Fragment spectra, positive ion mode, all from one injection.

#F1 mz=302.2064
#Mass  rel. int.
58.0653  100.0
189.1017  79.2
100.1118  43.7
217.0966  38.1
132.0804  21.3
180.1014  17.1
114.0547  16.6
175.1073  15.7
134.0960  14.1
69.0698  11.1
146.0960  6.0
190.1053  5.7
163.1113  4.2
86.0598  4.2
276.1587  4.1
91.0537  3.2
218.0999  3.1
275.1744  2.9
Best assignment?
Low-mass fragments fit 114.0547 C5H8NO2+, 100.1118 C6H14N+, 69.0698 C5H9+, 58.0653 C3H8N+. Tentative formulas, best first: C14H28N3O4+ (score 0.41, explains 74%). Retention time: 4.6 min.

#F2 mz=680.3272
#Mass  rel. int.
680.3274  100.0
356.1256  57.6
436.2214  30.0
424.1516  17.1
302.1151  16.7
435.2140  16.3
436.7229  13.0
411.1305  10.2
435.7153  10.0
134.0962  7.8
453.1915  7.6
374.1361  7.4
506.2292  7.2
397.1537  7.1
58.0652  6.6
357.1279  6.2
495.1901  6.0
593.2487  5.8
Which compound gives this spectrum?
Low-mass fragments fit 134.0962 C9H12N+, 58.0652 C3H8N+. Retention time: 4.6 min.

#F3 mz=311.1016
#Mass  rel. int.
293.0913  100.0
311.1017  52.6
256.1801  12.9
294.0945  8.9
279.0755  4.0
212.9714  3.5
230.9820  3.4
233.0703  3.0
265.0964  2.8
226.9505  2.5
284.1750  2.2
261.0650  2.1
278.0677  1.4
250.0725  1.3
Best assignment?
C17H15N2O4+; most likely C17H14N2O4 as [M+H]+. No structure assigned. Retention time: 4.6 min.
Structure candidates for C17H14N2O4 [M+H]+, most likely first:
- COc1cc(C=Cc2nc3c(C(=O)O)cccc3[nH]2)ccc1O, p=41%
- other, p=59%
Annotated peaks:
- m/z 279.0755 C16H11N2O3+ loss of CH4O
- m/z 293.0913 C17H13N2O3+ loss of H2O
- m/z 311.1017 C17H15N2O4+ (precursor)

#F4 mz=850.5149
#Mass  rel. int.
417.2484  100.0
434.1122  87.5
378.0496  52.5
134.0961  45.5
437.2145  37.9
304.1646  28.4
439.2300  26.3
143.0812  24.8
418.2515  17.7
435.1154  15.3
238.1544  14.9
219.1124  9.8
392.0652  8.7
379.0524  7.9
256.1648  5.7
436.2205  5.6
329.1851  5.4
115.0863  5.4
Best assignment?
C44H68N9O8+; most likely C22H32N4O4 as [2M+NH4]+. No structure assigned. This ion alone may not settle the call. Retention time: 4.6 min.
Annotated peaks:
- m/z 115.0863 C5H11N2O+
- m/z 134.0961 C9H12N+
- m/z 143.0812 C6H11N2O2+
- m/z 219.1124 C12H15N2O2+
- m/z 238.1544 C12H20N3O2+
- m/z 256.1648 C12H22N3O3+
- m/z 304.1646 C16H22N3O3+
- m/z 329.1851 C19H25N2O3+
- m/z 434.1122 C26H16N3O4+
- m/z 439.2300 C19H31N6O6+

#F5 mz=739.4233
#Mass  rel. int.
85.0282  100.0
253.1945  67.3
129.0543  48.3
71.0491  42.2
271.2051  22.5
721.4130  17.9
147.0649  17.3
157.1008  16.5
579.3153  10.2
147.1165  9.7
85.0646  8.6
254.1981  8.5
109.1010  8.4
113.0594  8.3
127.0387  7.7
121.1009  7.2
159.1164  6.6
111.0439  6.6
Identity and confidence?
[M+H]+ of C39H62O13; a weak lead is CC1OC(OC2C(OC3CCC4(C)C(=CCC5C4CCC4(C)C5CC5OC6(CCC(CO)CO6)C(C)C54)C3)OC(CO)C(O)C2O)C(O)C(O)C1O or something close to it. Likely class: Steroids and steroid derivatives. Retention time: 4.6 min.
Annotated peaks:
- m/z 71.0491 C4H7O+
- m/z 85.0282 C4H5O2+
- m/z 85.0646 C5H9O+
- m/z 109.1010 C8H13+
- m/z 111.0439 C6H7O2+
- m/z 113.0594 C6H9O2+
- m/z 121.1009 C9H13+
- m/z 127.0387 C6H7O3+
- m/z 129.0543 C6H9O3+
- m/z 147.0649 C6H11O4+
- m/z 147.1165 C11H15+
- m/z 157.1008 C12H13+
- m/z 159.1164 C12H15+
- m/z 253.1945 C19H25+
- m/z 271.2051 C19H27O+
- m/z 579.3153 C31H47O10+
- m/z 721.4130 C39H61O12+ loss of H2O

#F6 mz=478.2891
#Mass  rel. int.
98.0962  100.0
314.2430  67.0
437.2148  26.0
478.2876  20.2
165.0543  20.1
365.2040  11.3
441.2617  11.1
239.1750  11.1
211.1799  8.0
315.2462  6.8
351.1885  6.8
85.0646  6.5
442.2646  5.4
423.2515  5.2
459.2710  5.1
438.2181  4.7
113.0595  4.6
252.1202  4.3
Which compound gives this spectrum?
C25H40N3O6+; most likely C25H39N3O6 as [M+H]+. No structure assigned. Retention time: 4.7 min.
Annotated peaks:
- m/z 85.0646 C5H9O+
- m/z 98.0962 C6H12N+
- m/z 113.0595 C6H9O2+
- m/z 165.0543 C9H9O3+
- m/z 211.1799 C12H23N2O+
- m/z 239.1750 C13H23N2O2+
- m/z 314.2430 C16H32N3O3+
- m/z 441.2617 C25H35N3O4+•
- m/z 478.2876 C25H40N3O6+ (precursor)

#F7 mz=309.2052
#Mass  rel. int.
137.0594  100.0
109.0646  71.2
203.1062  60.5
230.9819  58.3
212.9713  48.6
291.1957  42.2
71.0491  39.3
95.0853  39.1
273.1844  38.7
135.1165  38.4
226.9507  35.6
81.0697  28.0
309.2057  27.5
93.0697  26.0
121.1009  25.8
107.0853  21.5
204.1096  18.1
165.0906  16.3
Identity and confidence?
Best ion formula, uncertain: C18H29O4+. Retention time: 4.7 min.
Annotated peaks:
- m/z 71.0491 C4H7O+
- m/z 81.0697 C6H9+
- m/z 93.0697 C7H9+
- m/z 95.0853 C7H11+
- m/z 107.0853 C8H11+
- m/z 109.0646 C7H9O+
- m/z 121.1009 C9H13+
- m/z 135.1165 C10H15+
- m/z 137.0594 C8H9O2+
- m/z 165.0906 C10H13O2+
- m/z 273.1844 C18H25O2+ loss of 2 H2O
- m/z 291.1957 C18H27O3+ loss of H2O
- m/z 309.2057 C18H29O4+ (precursor)

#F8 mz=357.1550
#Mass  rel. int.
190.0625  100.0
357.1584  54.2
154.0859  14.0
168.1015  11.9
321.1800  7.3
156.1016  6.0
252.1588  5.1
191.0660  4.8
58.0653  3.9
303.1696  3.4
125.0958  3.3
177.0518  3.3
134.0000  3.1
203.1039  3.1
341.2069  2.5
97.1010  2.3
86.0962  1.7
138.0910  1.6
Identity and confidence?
Low-mass fragments fit 156.1016 C8H14NO2+, 154.0859 C8H12NO2+. Retention time: 4.7 min.

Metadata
Acquired on: Q Exactive
Study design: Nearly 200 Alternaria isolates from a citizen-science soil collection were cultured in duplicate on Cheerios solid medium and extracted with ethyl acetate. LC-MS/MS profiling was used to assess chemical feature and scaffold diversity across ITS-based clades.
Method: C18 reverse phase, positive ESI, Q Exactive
Run type: pooled QC
Study: Chemical and Genetic Fungal Diversity
